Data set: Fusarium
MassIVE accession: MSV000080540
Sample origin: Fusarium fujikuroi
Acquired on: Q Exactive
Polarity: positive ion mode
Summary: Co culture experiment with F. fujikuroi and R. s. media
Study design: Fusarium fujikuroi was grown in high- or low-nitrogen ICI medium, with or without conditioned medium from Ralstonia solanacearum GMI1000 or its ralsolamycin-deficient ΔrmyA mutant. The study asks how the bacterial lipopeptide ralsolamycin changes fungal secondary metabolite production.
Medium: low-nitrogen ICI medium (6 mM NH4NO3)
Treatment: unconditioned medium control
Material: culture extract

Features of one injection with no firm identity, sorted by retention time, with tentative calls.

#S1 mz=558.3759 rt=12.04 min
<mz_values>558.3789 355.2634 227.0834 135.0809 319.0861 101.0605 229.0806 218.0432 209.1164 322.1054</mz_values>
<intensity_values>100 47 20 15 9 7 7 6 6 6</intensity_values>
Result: C31H53NNaO6+; most likely C31H53NO6 as [M+Na]+. No structure assigned. Likely class: Steroids and steroid derivatives. Another ion of the same compound would help confirm this. Confidence 0.87.
Peaks: m/z 101.0605 C5H9O2+; m/z 135.0809 C9H11O+; m/z 209.1164 C10H18NaO3+; m/z 218.0432 C9H9NNaO4+; m/z 558.3789 C31H53NNaO6+ precursor

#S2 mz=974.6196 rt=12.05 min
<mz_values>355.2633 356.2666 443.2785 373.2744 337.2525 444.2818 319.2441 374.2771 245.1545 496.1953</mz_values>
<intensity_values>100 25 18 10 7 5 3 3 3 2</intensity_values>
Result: C54H88NO14+; most likely C27H42O7 as [2M+NH4]+. No structure assigned. Another ion of the same compound would help confirm this. Confidence 0.71.
Peaks: m/z 337.2525 C24H33O+; m/z 355.2633 C24H35O2+; m/z 373.2744 C24H37O3+; m/z 443.2785 C27H39O5+

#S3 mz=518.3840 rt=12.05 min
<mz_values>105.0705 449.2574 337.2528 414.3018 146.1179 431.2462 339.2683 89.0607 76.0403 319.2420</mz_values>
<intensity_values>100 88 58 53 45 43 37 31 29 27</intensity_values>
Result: Tentative composition C31H52NO5+. Confidence 0.87.
Peaks: m/z 76.0403 C2H6NO2+; m/z 105.0705 C8H9+; m/z 146.1179 C7H16NO2+; m/z 339.2683 C24H35O+ (loss of C7H17NO4); m/z 414.3018 C26H40NO3+ (loss of C5H12O2)

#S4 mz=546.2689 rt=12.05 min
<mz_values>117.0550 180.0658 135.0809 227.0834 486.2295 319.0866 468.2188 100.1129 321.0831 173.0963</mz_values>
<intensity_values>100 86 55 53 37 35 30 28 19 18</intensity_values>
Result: Tentative composition C29H40NO9+. Confidence 0.59.
Peaks: m/z 100.1129 C6H14N+; m/z 117.0550 C5H9O3+; m/z 135.0809 C9H11O+; m/z 173.0963 C12H13O+; m/z 180.0658 C9H10NO3+

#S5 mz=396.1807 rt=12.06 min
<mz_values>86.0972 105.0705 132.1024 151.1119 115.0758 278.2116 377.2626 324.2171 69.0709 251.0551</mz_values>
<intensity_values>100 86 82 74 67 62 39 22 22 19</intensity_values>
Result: Tentative composition C23H26NO5+. A better scan would help confirm this. Confidence 0.81.
Peaks: m/z 69.0709 C5H9+; m/z 86.0972 C5H12N+; m/z 105.0705 C8H9+; m/z 115.0758 C6H11O2+; m/z 132.1024 C6H14NO2+; m/z 151.1119 C10H15O+

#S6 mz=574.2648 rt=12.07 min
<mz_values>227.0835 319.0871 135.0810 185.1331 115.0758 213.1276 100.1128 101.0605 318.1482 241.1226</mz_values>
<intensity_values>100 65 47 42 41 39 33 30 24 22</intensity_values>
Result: C30H40NO10+; most likely C30H39NO10 as [M+H]+. No structure assigned. A better scan would help confirm this. Confidence 0.75.
Peaks: m/z 100.1128 C6H14N+; m/z 101.0605 C5H9O2+; m/z 115.0758 C6H11O2+; m/z 135.0810 C9H11O+; m/z 185.1331 C14H17+; m/z 213.1276 C15H17O+; m/z 241.1226 C16H17O2+; m/z 318.1482 C18H22O5+•

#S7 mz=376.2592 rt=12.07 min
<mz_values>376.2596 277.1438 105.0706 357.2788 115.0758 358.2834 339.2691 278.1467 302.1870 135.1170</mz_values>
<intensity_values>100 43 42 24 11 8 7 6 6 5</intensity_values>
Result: C21H34N3O3+; most likely C21H33N3O3 as [M+H]+. No structure assigned. Confidence 0.71.
Possible structures for C21H33N3O3 [M+H]+ (probability): CC(C)(C)C(=O)Nc1cc(NC(=O)C(C)(C)C)cc(NC(=O)C(C)(C)C)c1 27%; something else 73%
Peaks: m/z 105.0706 C8H9+; m/z 115.0758 C6H11O2+; m/z 135.1170 C10H15+; m/z 277.1438 C14H19N3O3+•; m/z 302.1870 C17H24N3O2+ (loss of C4H10O); m/z 376.2596 C21H34N3O3+ precursor

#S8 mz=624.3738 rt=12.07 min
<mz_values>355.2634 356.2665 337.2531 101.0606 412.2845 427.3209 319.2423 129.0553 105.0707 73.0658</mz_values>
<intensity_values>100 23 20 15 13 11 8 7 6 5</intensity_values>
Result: Tentative composition C33H54NO10+. Confidence 0.54.
Peaks: m/z 73.0658 C4H9O+; m/z 101.0606 C5H9O2+; m/z 105.0707 C8H9+; m/z 129.0553 C6H9O3+; m/z 319.2423 C24H31+; m/z 337.2531 C24H33O+; m/z 355.2634 C24H35O2+; m/z 412.2845 C26H38NO3+; m/z 427.3209 C28H43O3+ (loss of C5H11NO7)

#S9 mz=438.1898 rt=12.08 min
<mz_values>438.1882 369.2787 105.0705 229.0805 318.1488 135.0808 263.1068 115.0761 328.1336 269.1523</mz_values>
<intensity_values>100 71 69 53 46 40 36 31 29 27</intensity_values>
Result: By mass alone: 135.0808 C9H11O+, 115.0761 C6H11O2+, 105.0705 C8H9+. Formula: undetermined. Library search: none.

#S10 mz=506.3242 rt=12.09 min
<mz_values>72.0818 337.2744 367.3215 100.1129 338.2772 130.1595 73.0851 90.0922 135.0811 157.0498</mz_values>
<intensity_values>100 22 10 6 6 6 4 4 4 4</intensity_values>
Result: C25H49NO7P+; most likely C25H48NO7P as [M+H]+. No structure assigned. Likely class: Glycerophospholipids. Confidence 0.89.
Possible structures for C25H48NO7P [M+H]+ (probability): CCCCCC=CCC=CCCCCCCCC(=O)OC(CO)COP(=O)(O)OCCN(C)C 14%; CCCCCC=CCC=CCCCCCCCC(=O)OCC(O)COP(=O)(O)OCCN(C)C (in silico) 10%; something else 76%
Peaks: m/z 72.0818 C4H10N+; m/z 90.0922 C4H12NO+; m/z 100.1129 C6H14N+; m/z 130.1595 C8H20N+; m/z 135.0811 C9H11O+; m/z 157.0498 C7H9O4+; m/z 337.2744 C21H37O3+ (loss of C4H12NO4P); m/z 367.3215 C23H43O3+ (loss of C2H6NO4P)

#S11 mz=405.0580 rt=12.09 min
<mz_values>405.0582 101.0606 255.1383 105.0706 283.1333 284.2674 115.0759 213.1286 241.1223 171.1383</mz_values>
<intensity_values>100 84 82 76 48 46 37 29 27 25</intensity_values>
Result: Tentative composition C20H14NaO8+. A better scan would help confirm this. Some main peaks are unassigned, so the spectrum may be mixed.

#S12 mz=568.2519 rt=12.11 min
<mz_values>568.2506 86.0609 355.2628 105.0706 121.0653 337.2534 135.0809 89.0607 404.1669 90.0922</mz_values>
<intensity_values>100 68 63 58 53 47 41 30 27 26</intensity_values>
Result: By mass alone: 135.0809 C9H11O+, 121.0653 C8H9O+, 105.0706 C8H9+, 90.0922 C4H12NO+, 89.0607 C4H9O2+, 86.0609 C4H8NO+. Formula candidates: C24H43NO12P+ (score 0.24, explains 100%). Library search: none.

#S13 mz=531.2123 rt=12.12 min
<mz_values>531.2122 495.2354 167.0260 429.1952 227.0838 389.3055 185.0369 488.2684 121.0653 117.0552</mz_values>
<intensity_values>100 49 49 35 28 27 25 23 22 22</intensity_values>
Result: Tentative composition C27H37ClNaO7+. Another ion of the same compound would help confirm this. Confidence 0.71.
Peaks: m/z 117.0552 C5H9O3+; m/z 121.0653 C8H9O+; m/z 167.0260 C9H8ClO+; m/z 495.2354 C27H36NaO7+ (loss of HCl); m/z 531.2122 C27H37ClNaO7+ precursor

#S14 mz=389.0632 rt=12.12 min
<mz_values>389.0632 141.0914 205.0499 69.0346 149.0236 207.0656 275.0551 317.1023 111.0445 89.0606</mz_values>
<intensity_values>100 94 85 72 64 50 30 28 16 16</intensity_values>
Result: C17H18KO8+; most likely C17H18O8 as [M+K]+. No structure assigned. Confidence 0.82.
Peaks: m/z 69.0346 C4H5O+; m/z 89.0606 C4H9O2+; m/z 111.0445 C6H7O2+; m/z 141.0914 C8H13O2+; m/z 149.0236 C8H5O3+; m/z 205.0499 C11H9O4+ (loss of C6H9KO4); m/z 207.0656 C11H11O4+ (loss of C6H7KO4); m/z 275.0551 C14H11O6+ (loss of C3H7KO2); m/z 389.0632 C17H18KO8+ precursor

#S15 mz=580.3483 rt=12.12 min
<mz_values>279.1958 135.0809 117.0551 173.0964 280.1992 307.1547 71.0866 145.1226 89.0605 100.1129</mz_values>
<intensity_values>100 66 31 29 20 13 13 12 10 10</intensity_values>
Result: By mass alone: 135.0809 C9H11O+, 117.0551 C5H9O3+, 100.1129 C6H14N+, 89.0605 C4H9O2+. Formula: undetermined. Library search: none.
